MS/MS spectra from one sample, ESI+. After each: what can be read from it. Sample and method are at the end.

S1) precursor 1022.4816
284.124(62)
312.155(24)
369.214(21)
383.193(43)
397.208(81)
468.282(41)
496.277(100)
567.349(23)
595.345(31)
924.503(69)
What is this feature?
Mass differences fit H3PO4 to 924.503. Eluted at 3.2 min.

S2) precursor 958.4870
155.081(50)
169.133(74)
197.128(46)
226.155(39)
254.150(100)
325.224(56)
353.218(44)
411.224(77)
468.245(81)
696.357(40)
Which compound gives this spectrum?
Not annotated. Eluted at 3.7 min.

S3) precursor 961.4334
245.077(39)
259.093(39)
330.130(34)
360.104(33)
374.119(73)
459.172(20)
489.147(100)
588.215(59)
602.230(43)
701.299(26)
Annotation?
Best ion formula, uncertain: C40H65N8O19+. Eluted at 2.7 min.

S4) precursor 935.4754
103.942(5)
334.212(2)
410.111(2)
585.246(5)
603.256(3)
805.366(3)
822.392(16)
823.394(4)
918.449(9) [C47H61N9NaO9+ loss of NH3]
935.477(100) [C47H64N10NaO9+ precursor]
Annotation?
Best ion formula, uncertain: C47H64N10NaO9+. Eluted at 3.7 min.

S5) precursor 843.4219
129.102(1) [C6H13N2O+]
227.103(1)
407.227(1)
494.262(1)
504.279(2)
603.348(11)
604.351(2)
744.354(12)
745.357(2)
843.422(100) [C38H60N8NaO12+ precursor]
Which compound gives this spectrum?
Likely formula C38H60N8O12 ([M+Na]+, ion C38H60N8NaO12+). Another ion of the same compound would help confirm this. Eluted at 3.5 min.

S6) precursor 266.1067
182.049(75) [C6H8N5S+ (piece *Nc1nc(SC)nc2nc[nH]c12)]
231.070(5) [C11H11N4S+ loss of H2O + NH3]
248.096(17) [C11H14N5S+ loss of H2O]
266.107(100) [C11H16N5OS+ precursor]
Best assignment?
[M+H]+ of C11H15N5OS, probably CSc1nc(NCC=C(C)CO)c2[nH]cnc2n1. Class: Imidazopyrimidines. Eluted at 2.9 min.
Structure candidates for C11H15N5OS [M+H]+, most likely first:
- CSc1nc(NCC=C(C)CO)c2[nH]cnc2n1 0.80
- not listed 0.20

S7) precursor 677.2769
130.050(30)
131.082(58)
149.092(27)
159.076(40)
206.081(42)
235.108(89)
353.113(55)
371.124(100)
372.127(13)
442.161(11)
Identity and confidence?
By mass alone: 159.076 C6H11N2O3+, 149.092 C5H13N2O3+, 131.082 C5H11N2O2+, 130.050 C5H8NO3+. Candidate ion formulas, none certain: C29H45N2O16+ (93% of fragment height). Eluted at 3.2 min.

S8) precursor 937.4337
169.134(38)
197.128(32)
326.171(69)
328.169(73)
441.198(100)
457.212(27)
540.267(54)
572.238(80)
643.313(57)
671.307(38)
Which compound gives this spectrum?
By mass alone: 169.134 C9H17N2O+. Eluted at 3.4 min.

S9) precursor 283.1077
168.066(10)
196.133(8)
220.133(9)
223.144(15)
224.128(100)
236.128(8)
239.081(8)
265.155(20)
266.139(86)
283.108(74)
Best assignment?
Best ion formula, uncertain: C16H15N2O3+. This scan alone may not settle the call. Some main peaks are unassigned, so the spectrum may be mixed. Eluted at 2.7 min.

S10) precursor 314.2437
149.132(2) [C11H17+]
173.132(1) [C13H17+]
208.169(1) [C13H22NO+]
244.191(16) [C13H26NO3+ loss of C3H6N2]
245.194(1)
252.243(6) [C15H30N3+ loss of CH2O3]
254.223(4) [C14H28N3O+ loss of C2H4O2]
265.191(2) [C15H25N2O2+ loss of CH7NO]
283.201(7) [C15H27N2O3+ loss of CH5N]
314.244(100) [C16H32N3O3+ precursor]
Which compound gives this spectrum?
Best ion formula, uncertain: C16H32N3O3+. This scan alone may not settle the call. Eluted at 3.5 min.

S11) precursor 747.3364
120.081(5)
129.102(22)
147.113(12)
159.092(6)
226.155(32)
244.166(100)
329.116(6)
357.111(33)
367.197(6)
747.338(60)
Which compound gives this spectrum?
By mass alone: 159.092 C10H11N2+, 147.113 C6H15N2O2+. Eluted at 3.5 min.

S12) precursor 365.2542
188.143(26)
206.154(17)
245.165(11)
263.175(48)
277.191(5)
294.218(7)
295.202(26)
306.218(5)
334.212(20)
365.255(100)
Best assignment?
Mass differences fit CH5N to 334.212. Candidate ion formulas, none certain: C19H33N4O3+ (90% of fragment height). Eluted at 4.2 min.

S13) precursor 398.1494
182.050(18) [C6H8N5S+]
211.107(4) [C10H15N2O3+]
266.107(100) [C11H16N5OS+]
267.111(6)
398.149(24) [C16H24N5O5S+ precursor]
Identity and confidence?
Tentatively 2-Methylthioribosyl-trans-zeatin, CSc1nc(NCC=C(C)CO)c2ncn(C3OC(CO)C(O)C3O)c2n1 (C16H23N5O5S, [M+H]+). Eluted at 3.3 min.
Structure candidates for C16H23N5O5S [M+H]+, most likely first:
- 2-Methylthioribosyl-trans-zeatin, CSc1nc(NCC=C(C)CO)c2ncn(C3OC(CO)C(O)C3O)c2n1 0.70
- not listed 0.30

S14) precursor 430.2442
123.117(17) [C9H15+]
136.076(5) [C8H10NO+]
159.065(6) [C7H11O4+ (piece *CCOC(=O)CCC(=O)OC)]
176.092(5) [C7H14NO4+]
216.123(100) [C10H18NO4+]
217.127(5)
430.243(25) [C21H36NO8+ precursor]
Best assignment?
[M+H]+ of C21H35NO8, probably COC(=O)CCC(=O)OCCN1C(C)(C)CC(OC(=O)CCC(=O)OC)CC1(C)C. Class: Carboxylic acids and derivatives. Eluted at 3.0 min.
Structure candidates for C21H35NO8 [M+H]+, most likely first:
- COC(=O)CCC(=O)OCCN1C(C)(C)CC(OC(=O)CCC(=O)OC)CC1(C)C 0.76
- not listed 0.24

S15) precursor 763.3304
129.102(23) [C6H13N2O+]
226.155(23) [C11H20N3O2+]
244.166(76) [C11H22N3O3+]
309.107(13)
345.112(31)
373.107(29)
492.180(13) [C23H30N3O7S+]
699.335(100)
700.337(24)
763.332(41) [C35H51N6O11S+ precursor]
Identity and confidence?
Best ion formula, uncertain: C35H51N6O11S+. Eluted at 2.6 min.

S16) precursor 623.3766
169.134(14) [C9H17N2O+]
183.149(40) [C10H19N2O+]
211.144(58) [C11H19N2O2+]
217.118(73) [C9H17N2O4+]
294.181(43) [C15H24N3O3+]
308.197(59) [C16H26N3O3+]
379.270(66)
407.265(100)
408.269(14)
510.292(68) [C24H40N5O7+]
Which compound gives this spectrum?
Best ion formula, uncertain: C30H51N6O8+. Eluted at 2.6 min.

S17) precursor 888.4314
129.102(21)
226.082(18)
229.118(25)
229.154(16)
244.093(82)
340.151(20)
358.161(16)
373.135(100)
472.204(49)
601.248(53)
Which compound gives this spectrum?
Not annotated. Eluted at 2.6 min.

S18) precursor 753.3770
115.087(15) [C5H11N2O+]
129.102(8) [C6H13N2O+]
226.119(100) [C10H16N3O3+]
227.122(6)
355.161(62)
396.225(9)
454.230(8)
455.213(15)
471.281(9)
472.240(44)
Annotation?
Likely formula C33H52N8O12 ([M+H]+, ion C33H53N8O12+). Eluted at 3.0 min.

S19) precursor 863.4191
187.071(43) [C7H11N2O4+]
201.123(47) [C9H17N2O3+]
223.107(63) [C11H15N2O3+]
302.098(100)
312.155(68)
411.223(41)
467.177(49)
484.204(56)
498.220(46)
597.288(96)
Which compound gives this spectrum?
Best ion formula, uncertain: C39H59N8O14+. Another ion of the same compound would help confirm this. Eluted at 3.2 min.

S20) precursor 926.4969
169.134(22) [C9H17N2O+]
197.128(24) [C10H17N2O2+]
245.113(21) [C10H17N2O5+]
455.265(50)
554.334(29)
583.324(95)
654.397(53)
682.392(100)
827.430(34) [C40H59N8O11+ loss of C5H9NO]
926.497(23) [C45H68N9O12+ precursor]
Best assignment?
Tentatively CCC(C)C(NC(=O)C(Cc1ccccc1)NC(=O)C1CCCN1C(=O)C1CCCN1C(=O)C(N)C(C)C)C(=O)NC(CCC(N)=O)C(=O)N1CCCC1C(=O)NC(CCC(=O)O)C(=O)O or a related isomer (C45H67N9O12, [M+H]+). Eluted at 3.4 min.

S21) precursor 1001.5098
230.113(58) [C9H16N3O4+]
244.093(51)
337.224(79)
365.218(99)
373.136(56)
472.205(35)
594.325(100)
601.245(43)
772.403(44)
1001.506(48) [C50H69N10O12+ precursor]
What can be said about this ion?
Likely formula C50H68N10O12 ([M+H]+, ion C50H69N10O12+). Class: Carboxylic acids and derivatives. This scan alone may not settle the call. Eluted at 3.5 min.
Structure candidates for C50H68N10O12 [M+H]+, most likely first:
- CCC(C)C(NC(=O)C1CCCN1C(=O)CNC(=O)C1CCCN1C(=O)C(Cc1ccccc1)NC(=O)C1CCCN1C(=O)C(N)Cc1ccc(O)cc1)C(=O)N1CCCC1C(=O)NC(CC(N)=O)C(=O)O 0.31
- not listed 0.69

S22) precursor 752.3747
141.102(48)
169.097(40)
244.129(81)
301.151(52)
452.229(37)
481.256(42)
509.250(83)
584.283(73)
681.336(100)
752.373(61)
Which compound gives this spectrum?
No annotation. Eluted at 2.6 min.

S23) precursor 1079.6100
215.139(11) [C10H19N2O3+]
308.197(25) [C16H26N3O3+]
409.243(13)
537.303(14)
620.340(26)
638.351(31)
834.471(15)
852.482(100)
853.484(18)
865.478(14)
Best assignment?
Tentatively CCC(C)C(NC(=O)C(N)CC(N)=O)C(=O)N1CCCC1C(=O)N1CCCC1C(=O)NC(CC(C)C)C(=O)NC(C(=O)NC(CCC(N)=O)C(=O)NC(C(=O)N1CCCC1C(=O)NC(C(=O)O)C(C)C)C(C)O)C(C)O or a related isomer (C49H82N12O15, [M+H]+). Class: Polypeptides. Eluted at 3.2 min.
Structure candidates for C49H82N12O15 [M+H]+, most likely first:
- CCC(C)C(NC(=O)C(N)CC(N)=O)C(=O)N1CCCC1C(=O)N1CCCC1C(=O)NC(CC(C)C)C(=O)NC(C(=O)NC(CCC(N)=O)C(=O)NC(C(=O)N1CCCC1C(=O)NC(C(=O)O)C(C)C)C(C)O)C(C)O 0.23
- not listed 0.77

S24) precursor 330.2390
114.091(4) [C6H12NO+]
128.107(17) [C7H14NO+]
167.118(4) [C9H15N2O+]
185.128(5) [C9H17N2O2+]
195.113(5)
213.123(6) [C10H17N2O3+]
217.118(6) [C9H17N2O4+]
260.186(10) [C13H26NO4+ loss of C3H6N2]
268.238(3) [C15H30N3O+ loss of CH2O3]
330.239(100) [C16H32N3O4+ precursor]
Annotation?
Best ion formula, uncertain: C16H32N3O4+. Eluted at 2.6 min.

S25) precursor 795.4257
197.128(9) [C10H17N2O2+]
213.087(9) [C9H13N2O4+]
225.123(10) [C11H17N2O3+]
230.114(100) [C9H16N3O4+]
231.117(6)
243.134(9) [C11H19N2O4+]
354.166(56)
439.255(43)
467.250(38)
468.253(7)
Identity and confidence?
Likely formula C36H58N8O12 ([M+H]+, ion C36H59N8O12+). Eluted at 3.5 min.
Structure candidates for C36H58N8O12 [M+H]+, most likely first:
- CCC(C)C(NC(=O)C(CCC(=O)O)NC(=O)C(CC(C)C)NC(=O)C1CCC(=O)N1)C(=O)NC(C(=O)N1CCCC1C(=O)NC(CC(N)=O)C(=O)O)C(C)C (in silico) 0.08
- CCC(C)C(NC(=O)C1CCC(=O)N1)C(=O)NC(CCC(=O)O)C(=O)NC(C(=O)NC(C(=O)N1CCCC1C(=O)NC(CC(N)=O)C(=O)O)C(C)C)C(C)CC (in silico) 0.03
- not listed 0.89

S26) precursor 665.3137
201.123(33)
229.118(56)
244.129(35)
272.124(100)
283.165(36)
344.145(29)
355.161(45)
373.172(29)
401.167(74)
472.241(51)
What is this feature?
Unknown. Eluted at 2.7 min.

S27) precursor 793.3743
120.081(9) [C8H10N+]
136.076(20) [C8H10NO+]
203.103(100) [C8H15N2O4+]
225.123(12) [C11H17N2O3+]
340.150(45)
366.166(11)
373.135(8)
383.193(40)
411.187(78)
412.191(8)
What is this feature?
Likely formula C35H49N7O13 ([M+NH4]+, ion C35H53N8O13+). Eluted at 2.8 min.

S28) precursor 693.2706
130.050(35) [C5H8NO3+]
131.082(55) [C5H11N2O2+]
149.092(30) [C5H13N2O3+]
159.076(39) [C6H11N2O3+]
206.081(40) [C11H12NO3+]
251.103(95)
369.108(56)
387.119(100) [C19H19N2O7+]
388.122(15)
545.188(12) [C25H29N4O10+]
Which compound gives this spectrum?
Likely formula C30H40N6O13 ([M+H]+, ion C30H41N6O13+). Eluted at 3.0 min.
Structure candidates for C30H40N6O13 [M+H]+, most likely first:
- O=CN(O)CCCC(NC(=O)C(CCCNC(=O)c1cccc(O)c1O)NC(=O)c1cccc(O)c1O)C(=O)NC(CCCNO)C(=O)O (in silico) 0.18
- not listed 0.82

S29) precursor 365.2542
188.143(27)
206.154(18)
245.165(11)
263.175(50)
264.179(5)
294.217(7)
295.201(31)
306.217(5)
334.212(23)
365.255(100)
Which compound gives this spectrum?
Mass differences fit CH5N to 334.212. Candidate ion formulas, none certain: C19H33N4O3+ (87% of fragment height). Eluted at 3.9 min.

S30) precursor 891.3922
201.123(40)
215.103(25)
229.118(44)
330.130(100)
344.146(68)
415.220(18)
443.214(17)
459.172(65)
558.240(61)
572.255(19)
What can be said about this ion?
No confident match or formula. Eluted at 2.6 min.

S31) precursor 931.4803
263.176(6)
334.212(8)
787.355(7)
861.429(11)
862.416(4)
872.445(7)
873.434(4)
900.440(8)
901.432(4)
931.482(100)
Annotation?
Mass differences fit CH5N to 900.440. Eluted at 4.0 min.

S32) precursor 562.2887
104.053(13) [C4H10NS+]
110.071(4) [C5H8N3+]
129.102(11) [C6H13N2O+]
185.092(10) [C8H13N2O3+]
203.103(5) [C8H15N2O4+]
229.155(100) [C11H21N2O3+]
230.158(7)
360.195(8) [C16H30N3O4S+]
Best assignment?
Likely formula C24H43N5O8S ([M+H]+, ion C24H44N5O8S+). Eluted at 2.7 min.

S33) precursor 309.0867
263.082(29) [C16H11N2O2+ loss of CH2O2]
264.085(2)
281.092(43) [C16H13N2O3+ loss of CO]
282.096(3)
309.087(100) [C17H13N2O4+ precursor]
Annotation?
[M+H]+ of C17H12N2O4, probably Flazin, O=C(O)c1cc2c([nH]c3ccccc32)c(-c2ccc(CO)o2)n1. Eluted at 4.0 min.
Structure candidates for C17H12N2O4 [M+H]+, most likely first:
- Flazin, O=C(O)c1cc2c([nH]c3ccccc32)c(-c2ccc(CO)o2)n1 0.76
- not listed 0.24

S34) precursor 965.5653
308.197(77) [C16H26N3O3+]
409.245(48)
537.303(50)
620.341(48)
638.351(56)
650.388(50)
733.424(85)
751.435(100)
852.483(93)
965.564(63) [C45H77N10O13+ precursor]
Annotation?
Likely formula C45H76N10O13 ([M+H]+, ion C45H77N10O13+). Class: Polypeptides. Eluted at 3.1 min.
Structure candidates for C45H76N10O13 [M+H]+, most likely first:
- CCC(C)C(N)C(=O)N1CCCC1C(=O)N1CCCC1C(=O)NC(CC(C)C)C(=O)NC(C(=O)NC(CCC(N)=O)C(=O)NC(C(=O)N1CCCC1C(=O)NC(C(=O)O)C(C)C)C(C)O)C(C)O 0.51
- not listed 0.49

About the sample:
Species: Streptomyces sp.
Acquired on: Q Exactive
Sample metadata: extract: methanol; time: 14 days; material: culture extract; medium: ISP-2 agar; method: C18 reversed phase, positive mode DDA, Q Exactive
Title: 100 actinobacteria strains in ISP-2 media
